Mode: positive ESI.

{"title": "S1", "prec_mz": 504.4052, "peak_list": {"83.0842": 2,"83.0914": 4,"100.1130": [49, "C6H14N+"],"149.0232": [4, "C8H5O3+"],"151.0977": 1,"405.2919": 6,"504.4091": [100, "C31H54NO4+ (precursor)"]}}
Interpretation: Tentative composition C31H54NO4+. It comes off at 4.2 min.

{"title": "S2", "prec_mz": 424.4151, "peak_list": {"55.0548": 3,"83.0847": [4, "C6H11+"],"85.0437": 1,"89.0609": 3,"100.1131": [100, "C6H14N+"],"133.0849": 3,"170.1254": 2,"180.1745": [5, "C12H22N+"],"208.1657": 3,"208.1751": 1,"239.1485": 12,"239.1569": 3,"253.1095": 1,"264.1733": 2,"308.2561": 6,"322.1271": 3,"323.2122": 5,"325.1881": 2,"325.2808": 30,"351.2040": 2,"364.2559": 9,"382.2556": 2,"407.3330": 4,"407.3590": 1,"424.4138": [67, "C27H54NO2+ (precursor)"]}}
Interpretation: Tentative composition C27H54NO2+. It comes off at 4.0 min.

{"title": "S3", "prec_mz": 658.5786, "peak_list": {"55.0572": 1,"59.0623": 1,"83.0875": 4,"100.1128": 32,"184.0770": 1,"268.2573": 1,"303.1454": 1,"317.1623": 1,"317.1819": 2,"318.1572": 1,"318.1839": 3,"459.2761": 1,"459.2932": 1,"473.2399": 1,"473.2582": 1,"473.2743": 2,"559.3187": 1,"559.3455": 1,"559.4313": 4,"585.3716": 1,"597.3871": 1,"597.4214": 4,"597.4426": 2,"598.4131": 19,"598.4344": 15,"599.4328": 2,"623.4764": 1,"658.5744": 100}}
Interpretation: Tentative composition C42H76NO4+. This scan alone may not settle the call. It comes off at 4.0 min.

{"title": "S4", "prec_mz": 566.4406, "peak_list": {"88.0769": 2,"88.1134": 11,"100.1123": 2,"135.1195": 1,"147.1169": 2,"149.1323": 1,"153.0548": 2,"161.1338": 3,"165.0901": 3,"175.1475": 1,"189.1650": 1,"215.1776": 1,"243.2107": 2,"259.2417": 2,"273.2561": 1,"279.1876": 1,"279.2014": 1,"287.2740": 1,"293.2082": 2,"307.2258": 2,"321.2413": 1,"335.2594": 2,"369.3526": [100, "C27H45+"],"391.3237": 1,"419.3524": [9, "C27H47O3+"],"461.3625": [7, "C29H49O4+"],"479.3732": [39, "C29H51O5+"],"548.3763": 8,"549.4125": 1}}
Interpretation: Ion C33H60NO6+, likely [M+NH4]+ of C33H56O6; structure open. Class: Steroids and steroid derivatives. It comes off at 4.1 min.
Ranked candidates for C33H56O6 [M+NH4]+: cholesteryl galactoside, CC(C)CCCC(C)C1CCC2C3CC=C4CC(OC5OC(CO)C(O)C(O)C5O)CCC4(C)C3CCC12C 44%; CC(C)CCCC(C)C1CCC2C3CC=C4CC(OC5C(O)OC(CO)C(O)C5O)CCC4(C)C3CCC12C 9%; CCC(C)CCC(C)C1CCC2C3CC=C4CC(OC5OC(CO)C(O)C(O)C5O)CCC4(C)C3CCC12C 5%; other 42%

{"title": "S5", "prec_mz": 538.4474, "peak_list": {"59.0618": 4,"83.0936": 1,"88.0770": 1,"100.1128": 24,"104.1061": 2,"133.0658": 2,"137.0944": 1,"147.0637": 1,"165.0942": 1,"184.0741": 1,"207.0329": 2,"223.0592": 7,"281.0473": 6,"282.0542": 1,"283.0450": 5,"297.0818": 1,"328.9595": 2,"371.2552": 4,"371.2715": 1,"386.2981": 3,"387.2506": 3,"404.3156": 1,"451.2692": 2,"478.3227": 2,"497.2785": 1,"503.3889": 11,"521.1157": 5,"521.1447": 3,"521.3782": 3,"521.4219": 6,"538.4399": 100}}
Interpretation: Precursor loses NH3 to 521.4219. Small ions: 104.1061 C5H14NO+, 100.1128 C6H14N+. It comes off at 4.0 min.

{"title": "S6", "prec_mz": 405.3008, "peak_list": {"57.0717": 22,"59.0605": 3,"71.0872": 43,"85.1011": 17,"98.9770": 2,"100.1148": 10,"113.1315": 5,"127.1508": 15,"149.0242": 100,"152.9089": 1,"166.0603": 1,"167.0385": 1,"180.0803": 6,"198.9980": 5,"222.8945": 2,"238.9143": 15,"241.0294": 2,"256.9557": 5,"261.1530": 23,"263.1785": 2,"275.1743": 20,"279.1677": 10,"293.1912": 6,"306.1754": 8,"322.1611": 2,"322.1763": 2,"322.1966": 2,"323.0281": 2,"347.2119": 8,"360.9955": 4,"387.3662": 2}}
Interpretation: Small ions: 113.1315 C8H17+, 85.1011 C6H13+. It comes off at 4.3 min.

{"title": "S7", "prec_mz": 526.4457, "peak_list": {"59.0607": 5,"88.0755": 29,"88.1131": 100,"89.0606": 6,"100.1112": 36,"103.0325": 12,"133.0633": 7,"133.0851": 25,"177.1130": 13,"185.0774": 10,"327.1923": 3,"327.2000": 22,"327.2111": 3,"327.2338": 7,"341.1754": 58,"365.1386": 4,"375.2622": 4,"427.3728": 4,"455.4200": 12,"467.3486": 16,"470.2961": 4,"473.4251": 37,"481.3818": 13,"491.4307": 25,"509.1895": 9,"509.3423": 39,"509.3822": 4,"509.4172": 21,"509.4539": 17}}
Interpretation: Precursor loses NH3 to 509.4172. Small ions: 100.1112 C6H14N+, 89.0606 C4H9O2+, 88.1131 C5H14N+, 88.0755 C4H10NO+, 59.0607 C2H7N2+. It comes off at 4.0 min.

{"title": "S8", "prec_mz": 574.4850, "peak_list": {"59.0691": 1,"100.1110": 10,"133.0958": 2,"159.1156": 1,"161.1334": [4, "C12H17+"],"191.1762": 2,"227.1958": 1,"245.1875": 1,"265.2202": 4,"277.2222": 3,"279.2192": 2,"279.2675": 1,"293.2384": 2,"345.2870": 2,"359.2841": 2,"373.3098": 3,"419.4164": 2,"419.4394": 2,"437.4361": [13, "C29H57O2+"],"455.3499": 2,"461.3600": 2,"461.4055": 2,"465.4310": [8, "C30H57O3+"],"473.3616": [4, "C30H49O4+"],"475.3076": 1,"475.3830": 2,"487.3710": 2,"514.3027": 1,"521.4360": 3,"521.4684": 2,"529.2731": 5,"529.3494": 4,"539.4465": [28, "C36H59O3+"],"557.3111": 1,"557.4577": [100, "C36H61O4+"],"574.4814": [91, "C36H64NO4+ (precursor)"]}}
Interpretation: Tentative composition C36H64NO4+. This scan alone may not settle the call. It comes off at 4.0 min.

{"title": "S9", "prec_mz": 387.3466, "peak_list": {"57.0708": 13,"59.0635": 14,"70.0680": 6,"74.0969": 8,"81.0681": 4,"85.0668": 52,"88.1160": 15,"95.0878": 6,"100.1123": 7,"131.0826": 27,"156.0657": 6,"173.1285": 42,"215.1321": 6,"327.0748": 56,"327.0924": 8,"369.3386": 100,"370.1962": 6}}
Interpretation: Ion C23H47O4+, likely [M+H]+ of C23H46O4; structure open. It comes off at 4.0 min.

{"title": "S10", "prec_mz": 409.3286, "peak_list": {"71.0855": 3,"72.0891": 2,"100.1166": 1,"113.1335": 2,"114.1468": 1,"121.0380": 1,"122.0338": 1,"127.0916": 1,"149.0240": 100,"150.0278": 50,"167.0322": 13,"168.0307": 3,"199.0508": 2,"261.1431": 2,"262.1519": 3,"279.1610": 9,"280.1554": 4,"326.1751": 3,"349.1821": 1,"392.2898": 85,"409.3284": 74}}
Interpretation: Ion formula C23H46NaO4+; adduct and structure open. Another ion of the same compound would help confirm this. It comes off at 4.0 min.

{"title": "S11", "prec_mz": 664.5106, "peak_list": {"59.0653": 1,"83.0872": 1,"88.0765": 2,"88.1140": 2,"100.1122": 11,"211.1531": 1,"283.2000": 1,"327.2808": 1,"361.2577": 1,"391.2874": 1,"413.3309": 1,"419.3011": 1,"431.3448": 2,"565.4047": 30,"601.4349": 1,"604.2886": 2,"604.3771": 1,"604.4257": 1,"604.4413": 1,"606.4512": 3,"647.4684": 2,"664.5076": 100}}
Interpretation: Small ions: 100.1122 C6H14N+, 88.0765 C4H10NO+. It comes off at 4.3 min.

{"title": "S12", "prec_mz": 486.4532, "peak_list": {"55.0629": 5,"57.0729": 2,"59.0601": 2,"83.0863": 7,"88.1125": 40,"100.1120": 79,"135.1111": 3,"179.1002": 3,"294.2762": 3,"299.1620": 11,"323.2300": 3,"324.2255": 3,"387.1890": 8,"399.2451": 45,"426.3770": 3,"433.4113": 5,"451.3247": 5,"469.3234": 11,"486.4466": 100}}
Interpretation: Small ions: 100.1120 C6H14N+, 88.1125 C5H14N+, 83.0863 C6H11+. It comes off at 4.0 min.

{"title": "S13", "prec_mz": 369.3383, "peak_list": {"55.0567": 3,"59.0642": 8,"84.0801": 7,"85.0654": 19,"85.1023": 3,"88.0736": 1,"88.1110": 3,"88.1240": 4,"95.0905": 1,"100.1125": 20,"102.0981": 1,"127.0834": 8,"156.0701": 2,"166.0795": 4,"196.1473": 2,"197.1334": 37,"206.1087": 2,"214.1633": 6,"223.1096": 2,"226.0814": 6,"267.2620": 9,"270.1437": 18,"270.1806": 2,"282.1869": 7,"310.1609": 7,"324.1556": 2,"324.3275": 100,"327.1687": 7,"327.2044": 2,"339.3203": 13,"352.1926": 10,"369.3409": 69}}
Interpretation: Small ions: 100.1125 C6H14N+, 85.0654 C5H9O+, 84.0801 C5H10N+. It comes off at 4.0 min.

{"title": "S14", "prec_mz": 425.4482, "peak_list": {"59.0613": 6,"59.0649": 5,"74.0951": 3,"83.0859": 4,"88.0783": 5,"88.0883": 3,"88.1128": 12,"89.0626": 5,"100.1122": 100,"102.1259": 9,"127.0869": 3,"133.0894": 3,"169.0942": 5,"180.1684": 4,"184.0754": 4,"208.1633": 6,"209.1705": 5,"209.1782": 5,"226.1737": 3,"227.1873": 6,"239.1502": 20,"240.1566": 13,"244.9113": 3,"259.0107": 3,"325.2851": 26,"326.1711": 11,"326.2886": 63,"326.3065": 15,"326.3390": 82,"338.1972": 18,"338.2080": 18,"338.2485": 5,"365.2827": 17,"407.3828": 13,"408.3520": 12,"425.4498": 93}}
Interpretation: Tentative composition C27H57N2O+. This scan alone may not settle the call. It comes off at 4.3 min.

{"title": "S15", "prec_mz": 745.4908, "peak_list": {"163.1114": [5, "C11H15O+"],"203.1426": 2,"219.1745": [100, "C15H23O+"],"672.4017": 3,"728.4616": [17, "C44H62N3O6+"],"745.4887": [90, "C44H65N4O6+ (precursor)"]}}
Interpretation: Tentatively CC(C)(C)c1cc(Cn2c(=O)n(Cc3cc(C(C)(C)C)c(O)c(C(C)(C)C)c3)c(=O)n(Cc3cc(C(C)(C)C)c(O)c(C(C)(C)C)c3)c2=O)ccc1O (C44H61N3O6, [M+NH4]+). Class: Benzene and substituted derivatives. It comes off at 4.2 min.
Ranked candidates for C44H61N3O6 [M+NH4]+: CC(C)(C)c1cc(Cn2c(=O)n(Cc3cc(C(C)(C)C)c(O)c(C(C)(C)C)c3)c(=O)n(Cc3cc(C(C)(C)C)c(O)c(C(C)(C)C)c3)c2=O)ccc1O 67%; other 33%

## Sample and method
Sample origin: Homo sapiens
Method: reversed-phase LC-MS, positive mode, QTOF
Material: plasma
Clinical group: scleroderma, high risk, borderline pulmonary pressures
Treatment: rest
Project: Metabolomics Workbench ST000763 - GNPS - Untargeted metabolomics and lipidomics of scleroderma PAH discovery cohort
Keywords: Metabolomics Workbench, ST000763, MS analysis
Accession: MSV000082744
